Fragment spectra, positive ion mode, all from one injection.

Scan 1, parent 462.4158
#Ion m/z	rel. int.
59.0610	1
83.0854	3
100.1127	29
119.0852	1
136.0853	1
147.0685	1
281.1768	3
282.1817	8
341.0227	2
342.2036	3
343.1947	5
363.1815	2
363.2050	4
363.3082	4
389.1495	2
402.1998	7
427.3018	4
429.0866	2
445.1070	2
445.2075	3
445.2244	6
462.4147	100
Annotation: Fragments with one fitting formula: 100.1127 C6H14N+, 83.0854 C6H11+. Elutes at 105 s.

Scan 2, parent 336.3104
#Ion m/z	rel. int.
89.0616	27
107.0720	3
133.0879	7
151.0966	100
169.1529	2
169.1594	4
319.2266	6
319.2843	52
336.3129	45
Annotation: [M+NH4]+ of C18H38O4; probably Triethylene Glycol Monododecyl Ether, CCCCCCCCCCCCOCCOCCOCCO or a near isomer. Likely class: Organooxygen compounds. Confidence 0.80. Elutes at 108 s.
Peak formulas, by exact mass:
- m/z 151.0966 C6H15O4+ loss of C12H27N
- m/z 169.1594 C11H21O+ loss of C7H21NO3
- m/z 319.2843 C18H39O4+ loss of NH3
- m/z 336.3129 C18H42NO4+ precursor
Structure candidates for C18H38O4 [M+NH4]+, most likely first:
- Triethylene Glycol Monododecyl Ether, CCCCCCCCCCCCOCCOCCOCCO, p=0.80
- 2-[2-[2-(10-methylundecoxy)ethoxy]ethoxy]ethanol, CC(C)CCCCCCCCCOCCOCCOCCO, p=0.03
- none of these, p=0.17

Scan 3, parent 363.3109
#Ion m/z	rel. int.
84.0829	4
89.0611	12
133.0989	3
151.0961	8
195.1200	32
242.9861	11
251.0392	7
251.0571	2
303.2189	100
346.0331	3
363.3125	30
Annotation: Best ion formula, uncertain: C20H43O5+. This scan alone may not settle the call. Elutes at 108 s.

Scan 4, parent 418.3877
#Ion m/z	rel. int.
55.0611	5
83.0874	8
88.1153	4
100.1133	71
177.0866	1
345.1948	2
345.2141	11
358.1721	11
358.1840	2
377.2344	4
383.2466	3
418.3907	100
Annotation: Fragments with one fitting formula: 100.1133 C6H14N+. Candidate ion formulas, none certain: C24H52NO4+ (25% of fragment height). Elutes at 108 s.

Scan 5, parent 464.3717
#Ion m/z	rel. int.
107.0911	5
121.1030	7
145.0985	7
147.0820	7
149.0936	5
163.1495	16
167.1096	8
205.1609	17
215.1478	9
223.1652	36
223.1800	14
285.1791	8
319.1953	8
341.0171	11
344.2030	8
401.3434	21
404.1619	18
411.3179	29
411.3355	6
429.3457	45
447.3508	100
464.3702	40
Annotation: Best ion formula, uncertain: C28H50NO4+. Elutes at 108 s.

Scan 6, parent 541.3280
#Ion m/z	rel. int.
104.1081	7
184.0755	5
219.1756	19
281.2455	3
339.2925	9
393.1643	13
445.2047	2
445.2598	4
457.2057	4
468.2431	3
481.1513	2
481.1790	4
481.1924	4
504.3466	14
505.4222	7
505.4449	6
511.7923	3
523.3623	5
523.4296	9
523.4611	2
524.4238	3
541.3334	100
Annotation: Fragments with one fitting formula: 104.1081 C5H14NO+. Elutes at 108 s.

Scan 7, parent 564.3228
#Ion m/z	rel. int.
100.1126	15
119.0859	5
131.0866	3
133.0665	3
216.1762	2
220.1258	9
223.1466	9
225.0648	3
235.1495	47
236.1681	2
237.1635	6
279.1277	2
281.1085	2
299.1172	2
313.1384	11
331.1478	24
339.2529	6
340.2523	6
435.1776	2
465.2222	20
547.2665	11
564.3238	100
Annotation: Fragments with one fitting formula: 131.0866 C10H11+, 119.0859 C9H11+, 100.1126 C6H14N+. Elutes at 109 s.

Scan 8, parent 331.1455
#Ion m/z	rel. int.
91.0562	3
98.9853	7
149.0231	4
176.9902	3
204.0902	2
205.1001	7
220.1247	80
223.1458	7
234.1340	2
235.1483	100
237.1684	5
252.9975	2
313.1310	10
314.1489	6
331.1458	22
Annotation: Candidate ion formulas, none certain: C18H20FN2O3+ (64% of fragment height). If right, neutral C18H19FN2O3, [M+H]+. Assuming C18H20FN2O3+: main product ions: 235.1483 C15H20FO+, 205.1001 C8H14FN2O3+, 149.0231 C8H5O3+. Elutes at 110 s.

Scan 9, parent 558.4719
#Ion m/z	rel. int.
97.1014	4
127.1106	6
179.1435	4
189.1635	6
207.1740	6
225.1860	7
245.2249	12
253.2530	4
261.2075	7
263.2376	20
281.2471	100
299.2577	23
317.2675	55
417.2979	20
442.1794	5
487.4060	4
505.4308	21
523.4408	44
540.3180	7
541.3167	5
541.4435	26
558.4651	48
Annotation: Best ion formula, uncertain: C32H64NO6+. Confidence 0.89. Elutes at 111 s.
Peak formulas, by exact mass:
- m/z 97.1014 C7H13+
- m/z 189.1635 C14H21+
- m/z 207.1740 C14H23O+
- m/z 225.1860 C14H25O2+
- m/z 253.2530 C17H33O+
- m/z 261.2075 C14H29O4+
- m/z 263.2376 C18H31O+
- m/z 281.2471 C18H33O2+
- m/z 299.2577 C18H35O3+
- m/z 317.2675 C18H37O4+
- m/z 523.4408 C32H59O5+ loss of H2O + NH3

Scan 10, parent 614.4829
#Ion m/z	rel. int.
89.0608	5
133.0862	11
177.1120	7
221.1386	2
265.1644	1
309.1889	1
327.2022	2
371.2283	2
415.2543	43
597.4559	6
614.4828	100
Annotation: Ion C31H68NO10+, likely [M+NH4]+ of C31H64O10; structure open. Confidence 0.85. Elutes at 112 s.
Peak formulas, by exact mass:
- m/z 89.0608 C4H9O2+
- m/z 133.0862 C6H13O3+
- m/z 177.1120 C8H17O4+
- m/z 221.1386 C10H21O5+
- m/z 371.2283 C16H35O9+
- m/z 415.2543 C18H39O10+ loss of C13H29N
- m/z 597.4559 C31H65O10+ loss of NH3
- m/z 614.4828 C31H68NO10+ precursor
Structure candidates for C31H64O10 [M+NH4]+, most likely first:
- CCCCCCCCCCCCCOCCOCCOCCOCCOCCOCCOCCOCCOCCO, p=0.05
- CCCCCCCC(CCCCC)OCCOCCOCCOCCOCCOCCOCCOCCOCCO, p=0.05
- CCCCCCCCCCCC(C)OCCOCCOCCOCCOCCOCCOCCOCCOCCO (in silico), p=0.03
- none of these, p=0.87

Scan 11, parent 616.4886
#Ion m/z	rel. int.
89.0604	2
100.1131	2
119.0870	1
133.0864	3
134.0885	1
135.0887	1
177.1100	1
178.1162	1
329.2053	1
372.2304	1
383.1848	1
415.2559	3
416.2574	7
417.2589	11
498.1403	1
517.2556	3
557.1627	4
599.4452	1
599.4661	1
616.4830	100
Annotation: Best ion formula, uncertain: C31H68NO10+. What was isolated is the M+2 isotope of that ion. Elutes at 112 s.

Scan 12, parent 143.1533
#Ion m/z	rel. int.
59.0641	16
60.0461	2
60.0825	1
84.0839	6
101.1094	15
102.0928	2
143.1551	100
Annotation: Best ion formula, uncertain: C8H19N2+. The call may need more than this one scan. Elutes at 113 s.

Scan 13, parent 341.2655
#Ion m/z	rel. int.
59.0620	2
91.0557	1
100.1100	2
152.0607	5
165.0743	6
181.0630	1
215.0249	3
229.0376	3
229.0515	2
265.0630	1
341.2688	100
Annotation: The ion is C18H38NaO4+. Another ion of the same compound would help confirm this. Elutes at 113 s.

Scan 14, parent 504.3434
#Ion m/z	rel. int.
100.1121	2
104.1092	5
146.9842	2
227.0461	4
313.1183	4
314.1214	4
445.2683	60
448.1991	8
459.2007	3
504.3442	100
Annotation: Best ion formula, uncertain: C24H52NNaO6P+. Confidence 0.62. Elutes at 114 s.
Peak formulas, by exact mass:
- m/z 445.2683 C21H43NaO6P+ loss of C3H9N
- m/z 504.3442 C24H52NNaO6P+ precursor

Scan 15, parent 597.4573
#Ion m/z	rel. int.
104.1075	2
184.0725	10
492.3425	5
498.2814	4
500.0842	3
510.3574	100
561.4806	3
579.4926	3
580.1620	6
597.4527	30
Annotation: Best ion formula, uncertain: C31H65O10+. Another ion of the same compound would help confirm this. Some main peaks are unassigned, so the spectrum may be mixed. Elutes at 114 s.

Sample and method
Run type: pooled QC
Method: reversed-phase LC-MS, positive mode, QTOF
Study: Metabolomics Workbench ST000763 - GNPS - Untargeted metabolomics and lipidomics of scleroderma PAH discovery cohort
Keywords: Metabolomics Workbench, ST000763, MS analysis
